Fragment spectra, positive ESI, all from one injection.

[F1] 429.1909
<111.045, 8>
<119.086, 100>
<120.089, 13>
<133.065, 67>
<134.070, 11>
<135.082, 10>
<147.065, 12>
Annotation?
Tentative composition C24H29O7+. Retention time: 4.4 min.
Peak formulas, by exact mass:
147.065: C6H11O4+
133.065: C9H9O+
119.086: C9H11+

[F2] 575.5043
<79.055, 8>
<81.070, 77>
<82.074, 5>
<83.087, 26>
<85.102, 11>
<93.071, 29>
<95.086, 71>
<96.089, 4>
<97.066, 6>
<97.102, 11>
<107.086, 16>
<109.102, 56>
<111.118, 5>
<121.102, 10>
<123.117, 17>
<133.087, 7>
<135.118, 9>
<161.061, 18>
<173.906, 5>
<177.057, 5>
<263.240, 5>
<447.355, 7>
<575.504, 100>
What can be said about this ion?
Tentative composition C37H67O4+. The call may need more than this one scan. Retention time: 4.4 min.
Peak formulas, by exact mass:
575.504: C37H67O4+ (precursor)
135.118: C10H15+
123.117: C9H15+
121.102: C9H13+
111.118: C8H15+
109.102: C8H13+
107.086: C8H11+
97.102: C7H13+
97.066: C6H9O+
95.086: C7H11+
93.071: C7H9+
85.102: C6H13+
83.087: C6H11+
81.070: C6H9+
79.055: C6H7+

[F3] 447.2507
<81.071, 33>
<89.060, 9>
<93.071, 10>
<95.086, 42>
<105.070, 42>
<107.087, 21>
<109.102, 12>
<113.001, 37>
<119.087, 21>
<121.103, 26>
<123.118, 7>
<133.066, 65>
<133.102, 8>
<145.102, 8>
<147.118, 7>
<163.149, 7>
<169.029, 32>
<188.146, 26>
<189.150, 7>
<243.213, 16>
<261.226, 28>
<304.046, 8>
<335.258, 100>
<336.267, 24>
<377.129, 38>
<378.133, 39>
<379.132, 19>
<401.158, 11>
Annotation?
The ion is C22H40O7P+. A better scan would help confirm this. Retention time: 4.5 min.

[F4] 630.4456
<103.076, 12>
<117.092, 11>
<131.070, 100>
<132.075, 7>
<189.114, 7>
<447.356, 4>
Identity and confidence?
Ion C30H64NO12+, likely [M+NH4]+ of C30H60O12; structure open. Retention time: 4.5 min.
Peak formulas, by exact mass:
131.070: C6H11O3+
103.076: C5H11O2+
Chance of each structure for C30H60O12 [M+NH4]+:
CC(O)COC(C)COC(C)COC(C)COC(C)COC(C)COC(C)COC(C)COC(C)COC(C)C(=O)O (in silico) 0.17
CC(O)COC(C)COC(C)COC(C)COC(C)COC(C)COC(C)COC(C)COC(C)COCCC(=O)O 0.06
not listed 0.77

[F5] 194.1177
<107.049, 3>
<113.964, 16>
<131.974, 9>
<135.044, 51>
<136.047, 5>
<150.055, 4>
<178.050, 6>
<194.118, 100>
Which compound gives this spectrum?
Tentative composition C11H16NO2+. Retention time: 4.4 min.
Peak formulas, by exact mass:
194.118: C11H16NO2+ (precursor)
150.055: C8H8NO2+
135.044: C8H7O2+
107.049: C7H7O+

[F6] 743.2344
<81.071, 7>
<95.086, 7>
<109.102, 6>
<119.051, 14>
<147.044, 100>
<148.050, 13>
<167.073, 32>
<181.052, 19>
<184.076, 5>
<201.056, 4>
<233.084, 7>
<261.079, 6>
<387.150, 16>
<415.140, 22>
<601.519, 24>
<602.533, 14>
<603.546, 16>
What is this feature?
Fragments with one fitting formula: 109.102 C8H13+, 95.086 C7H11+, 81.071 C6H9+. No confident formula. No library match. Retention time: 4.4 min.

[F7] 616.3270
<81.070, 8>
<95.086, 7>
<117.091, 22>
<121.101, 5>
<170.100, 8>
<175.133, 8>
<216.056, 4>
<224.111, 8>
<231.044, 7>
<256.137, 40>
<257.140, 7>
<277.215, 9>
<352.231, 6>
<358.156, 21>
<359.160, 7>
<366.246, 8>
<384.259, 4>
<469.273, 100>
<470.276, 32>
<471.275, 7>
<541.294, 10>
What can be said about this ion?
Mass differences fit C2H5NO2 to 541.294. Fragments with one fitting formula: 95.086 C7H11+, 81.070 C6H9+. No confident formula. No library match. Retention time: 4.5 min.

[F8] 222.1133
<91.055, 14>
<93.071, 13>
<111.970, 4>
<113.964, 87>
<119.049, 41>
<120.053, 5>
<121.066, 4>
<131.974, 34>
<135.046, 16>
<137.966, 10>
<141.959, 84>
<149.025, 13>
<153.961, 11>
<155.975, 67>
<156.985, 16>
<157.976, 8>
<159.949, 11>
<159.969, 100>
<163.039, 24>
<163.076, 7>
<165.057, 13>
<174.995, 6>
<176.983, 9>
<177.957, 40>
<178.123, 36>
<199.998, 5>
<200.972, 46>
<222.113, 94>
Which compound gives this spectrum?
Tentative composition C12H16NO3+. A better scan would help confirm this. Much of the strong signal is not assigned to this ion. Retention time: 4.6 min.

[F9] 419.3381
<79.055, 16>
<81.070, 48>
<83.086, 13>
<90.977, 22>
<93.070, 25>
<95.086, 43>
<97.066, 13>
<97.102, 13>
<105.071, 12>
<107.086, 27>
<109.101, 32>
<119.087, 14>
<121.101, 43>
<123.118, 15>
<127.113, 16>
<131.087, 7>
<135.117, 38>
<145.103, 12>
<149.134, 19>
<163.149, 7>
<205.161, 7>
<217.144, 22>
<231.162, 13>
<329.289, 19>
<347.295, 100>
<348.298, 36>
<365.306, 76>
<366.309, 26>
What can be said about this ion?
Mass differences fit 3 H2O to 365.306. Fragments with one fitting formula: 163.149 C12H19+, 135.117 C10H15+, 121.101 C9H13+, 119.087 C9H11+, 109.101 C8H13+, 107.086 C8H11+, 105.071 C8H9+, 97.102 C7H13+, 97.066 C6H9O+, 95.086 C7H11+, 93.070 C7H9+, 83.086 C6H11+, 81.070 C6H9+, 79.055 C6H7+. Formula candidates: C23H47O6+ (70% of fragment height). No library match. Retention time: 4.5 min.

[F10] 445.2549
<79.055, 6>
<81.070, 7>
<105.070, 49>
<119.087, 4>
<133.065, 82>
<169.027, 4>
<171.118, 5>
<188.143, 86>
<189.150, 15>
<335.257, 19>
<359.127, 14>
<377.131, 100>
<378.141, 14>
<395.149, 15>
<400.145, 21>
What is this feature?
Fragments with one fitting formula: 105.070 C8H9+, 81.070 C6H9+, 79.055 C6H7+. No confident formula. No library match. Retention time: 4.5 min.

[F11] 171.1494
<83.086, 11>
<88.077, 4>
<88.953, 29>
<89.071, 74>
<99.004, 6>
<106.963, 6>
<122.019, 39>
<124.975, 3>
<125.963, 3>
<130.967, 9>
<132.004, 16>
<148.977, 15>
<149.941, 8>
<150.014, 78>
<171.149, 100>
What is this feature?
Tentative composition C9H19N2O+. The call may need more than this one scan. Retention time: 4.4 min.

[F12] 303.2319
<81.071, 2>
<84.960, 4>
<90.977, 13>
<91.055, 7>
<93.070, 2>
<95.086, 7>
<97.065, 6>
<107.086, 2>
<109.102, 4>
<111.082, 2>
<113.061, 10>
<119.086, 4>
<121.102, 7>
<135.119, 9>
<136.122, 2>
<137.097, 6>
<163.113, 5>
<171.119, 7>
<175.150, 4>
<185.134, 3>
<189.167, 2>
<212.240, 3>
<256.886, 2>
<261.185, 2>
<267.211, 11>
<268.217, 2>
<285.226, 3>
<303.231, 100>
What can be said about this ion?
The ion is C20H31O2+. Retention time: 4.5 min.
Peak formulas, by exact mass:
303.231: C20H31O2+ (precursor)
267.211: C20H27+
261.185: C17H25O2+
137.097: C9H13O+
121.102: C9H13+
119.086: C9H11+
113.061: C6H9O2+
109.102: C8H13+
107.086: C8H11+
97.065: C6H9O+
95.086: C7H11+
93.070: C7H9+
91.055: C7H7+
81.071: C6H9+

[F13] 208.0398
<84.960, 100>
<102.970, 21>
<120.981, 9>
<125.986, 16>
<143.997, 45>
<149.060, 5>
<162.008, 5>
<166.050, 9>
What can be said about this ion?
Likely calcium adduct ion: CaC7H10N3O2+. Retention time: 4.5 min.

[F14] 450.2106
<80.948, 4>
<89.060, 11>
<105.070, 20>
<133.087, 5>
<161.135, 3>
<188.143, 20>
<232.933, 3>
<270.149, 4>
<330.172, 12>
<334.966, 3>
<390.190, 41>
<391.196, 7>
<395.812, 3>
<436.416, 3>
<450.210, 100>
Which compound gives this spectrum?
Mass differences fit C2H4O2 to 390.190. Fragments with one fitting formula: 105.070 C8H9+, 89.060 C4H9O2+. No confident formula. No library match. Retention time: 4.5 min.

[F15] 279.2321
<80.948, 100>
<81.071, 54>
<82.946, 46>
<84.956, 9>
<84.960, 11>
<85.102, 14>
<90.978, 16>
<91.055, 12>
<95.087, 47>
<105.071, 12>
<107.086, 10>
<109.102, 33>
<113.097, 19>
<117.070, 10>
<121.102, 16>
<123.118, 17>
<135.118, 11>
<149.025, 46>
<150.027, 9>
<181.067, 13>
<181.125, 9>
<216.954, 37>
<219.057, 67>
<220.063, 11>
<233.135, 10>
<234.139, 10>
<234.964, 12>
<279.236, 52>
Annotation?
The ion is C18H31O2+. A better scan would help confirm this. Retention time: 4.4 min.

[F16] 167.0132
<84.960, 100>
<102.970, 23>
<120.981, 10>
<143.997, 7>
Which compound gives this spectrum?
Reads as inorganic or metal-containing ion. Retention time: 4.6 min.

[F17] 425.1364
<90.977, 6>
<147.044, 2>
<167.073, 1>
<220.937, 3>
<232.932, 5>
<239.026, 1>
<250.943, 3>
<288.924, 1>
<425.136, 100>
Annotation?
The ion is C22H26KO6+. Another ion of the same compound would help confirm this. Retention time: 4.4 min.

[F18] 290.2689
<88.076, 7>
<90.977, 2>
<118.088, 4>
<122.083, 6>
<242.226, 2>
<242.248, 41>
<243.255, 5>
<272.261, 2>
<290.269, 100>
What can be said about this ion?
Ion C16H36NO3+, likely [M+H]+ of C16H35NO3; structure open. Retention time: 4.5 min.
Peak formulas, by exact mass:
290.269: C16H36NO3+ (precursor)
242.248: C15H32NO+
88.076: C4H10NO+
Chance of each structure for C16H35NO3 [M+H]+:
N,N-bis(2-hydroxyethyl)dodecan-1-amine oxide, CCCCCCCCCCCC[N+]([O-])(CCO)CCO 0.46
not listed 0.54

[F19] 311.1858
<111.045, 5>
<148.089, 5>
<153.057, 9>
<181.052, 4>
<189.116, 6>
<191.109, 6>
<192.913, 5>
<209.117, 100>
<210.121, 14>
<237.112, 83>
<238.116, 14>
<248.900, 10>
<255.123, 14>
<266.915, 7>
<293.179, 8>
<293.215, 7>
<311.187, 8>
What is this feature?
Tentative composition C17H27O5+. Retention time: 4.6 min.
Peak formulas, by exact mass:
311.187: C17H27O5+ (precursor)
255.123: C13H19O5+
237.112: C13H17O4+
209.117: C12H17O3+
111.045: C6H7O2+

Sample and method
Organism: Zea mays
Mass spectrometer: Q-Exactive
Preparation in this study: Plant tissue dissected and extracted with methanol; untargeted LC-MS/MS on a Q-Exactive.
Material: corn plant tissue
Extract: methanol
Treatment: untreated control
Dataset: Corn-Bacillus Interaction V
Keywords: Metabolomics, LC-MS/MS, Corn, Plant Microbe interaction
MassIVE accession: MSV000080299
